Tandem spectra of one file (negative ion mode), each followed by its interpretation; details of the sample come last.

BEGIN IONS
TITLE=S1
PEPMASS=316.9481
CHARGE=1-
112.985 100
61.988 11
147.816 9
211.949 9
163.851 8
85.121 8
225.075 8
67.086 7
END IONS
Likely inorganic or metal-containing ion. RT = 325 s Energy setting: 35.

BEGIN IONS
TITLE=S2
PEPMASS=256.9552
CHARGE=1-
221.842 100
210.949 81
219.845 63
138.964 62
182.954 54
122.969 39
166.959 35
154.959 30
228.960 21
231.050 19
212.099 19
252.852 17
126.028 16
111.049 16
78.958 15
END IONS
Likely inorganic or metal-containing ion. RT = 321 s Energy setting: 35.

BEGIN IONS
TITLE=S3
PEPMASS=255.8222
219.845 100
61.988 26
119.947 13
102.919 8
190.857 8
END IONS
Likely inorganic or metal-containing ion. This scan alone may not settle the call. RT = 325 s Energy setting: 35.

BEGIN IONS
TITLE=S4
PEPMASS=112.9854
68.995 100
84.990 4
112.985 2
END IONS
[M-H]- of C2HF3O2; best candidate, uncertain: Trifluoroacetic acid, O=C(O)C(F)(F)F. RT = 324 s Energy setting: 35.
Peaks: 112.985 C2F3O2- precursor | 68.995 CF3- (CO2 lost)
Chance of each structure for C2HF3O2 [M-H]-: Trifluoroacetic acid, O=C(O)C(F)(F)F 0.51 | none of these 0.49

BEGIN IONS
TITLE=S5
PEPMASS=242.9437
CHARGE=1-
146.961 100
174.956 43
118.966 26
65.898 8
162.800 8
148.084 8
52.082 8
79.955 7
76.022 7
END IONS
Likely inorganic or metal-containing ion. This scan alone may not settle the call. RT = 323 s Energy setting: 35.

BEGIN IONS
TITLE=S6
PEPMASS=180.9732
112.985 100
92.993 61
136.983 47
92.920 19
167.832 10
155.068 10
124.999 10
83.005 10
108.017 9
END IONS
Likely inorganic or metal-containing ion. RT = 321 s Energy setting: 35.

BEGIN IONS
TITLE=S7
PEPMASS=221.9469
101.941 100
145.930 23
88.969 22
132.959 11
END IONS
Likely inorganic or metal-containing ion. RT = 321 s Energy setting: 35.

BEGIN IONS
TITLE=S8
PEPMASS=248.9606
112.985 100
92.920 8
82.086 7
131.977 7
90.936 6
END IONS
Likely inorganic or metal-containing ion. RT = 322 s Energy setting: 35.

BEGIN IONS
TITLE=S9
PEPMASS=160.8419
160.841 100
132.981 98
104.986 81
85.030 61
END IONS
Likely inorganic or metal-containing ion. RT = 321 s Energy setting: 35.

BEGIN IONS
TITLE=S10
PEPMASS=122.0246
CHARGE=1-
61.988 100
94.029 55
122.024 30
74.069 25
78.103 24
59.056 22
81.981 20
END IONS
Ion formula probably C6H4NO2-. This scan alone may not settle the call. Some main peaks are unassigned, so the spectrum may be mixed. RT = 321 s Energy setting: 35.

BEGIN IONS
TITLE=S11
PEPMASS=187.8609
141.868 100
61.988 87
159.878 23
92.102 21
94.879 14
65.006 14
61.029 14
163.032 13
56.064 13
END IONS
Likely inorganic or metal-containing ion. RT = 325 s Energy setting: 35.

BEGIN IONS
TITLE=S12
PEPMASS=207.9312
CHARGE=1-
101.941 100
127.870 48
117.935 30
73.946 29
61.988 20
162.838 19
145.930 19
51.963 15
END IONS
Likely inorganic or metal-containing ion. RT = 325 s Energy setting: 35.

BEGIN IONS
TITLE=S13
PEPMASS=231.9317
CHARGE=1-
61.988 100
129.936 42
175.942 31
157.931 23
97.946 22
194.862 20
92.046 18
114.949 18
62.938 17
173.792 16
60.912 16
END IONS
Likely inorganic or metal-containing ion. RT = 324 s Energy setting: 35.

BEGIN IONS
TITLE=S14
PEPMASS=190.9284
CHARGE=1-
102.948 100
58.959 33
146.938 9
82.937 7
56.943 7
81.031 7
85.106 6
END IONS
Likely inorganic or metal-containing ion. RT = 322 s Energy setting: 35.

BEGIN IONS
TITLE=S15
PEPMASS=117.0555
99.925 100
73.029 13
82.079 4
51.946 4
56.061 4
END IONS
Ion formula C5H9O3-; adduct and structure open. This scan alone may not settle the call. Some main peaks are unassigned, so the spectrum may be mixed. The spectrum may be mixed. RT = 323 s Energy setting: 35.

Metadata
Source: Vibrio cholerae
Acquired on: Thermo Fusion Orbitrap
This injection: strain: N16961 background; material: bacterial cells; method: rp neg; sample source: Bacterial origin; factor: mutanat
Study: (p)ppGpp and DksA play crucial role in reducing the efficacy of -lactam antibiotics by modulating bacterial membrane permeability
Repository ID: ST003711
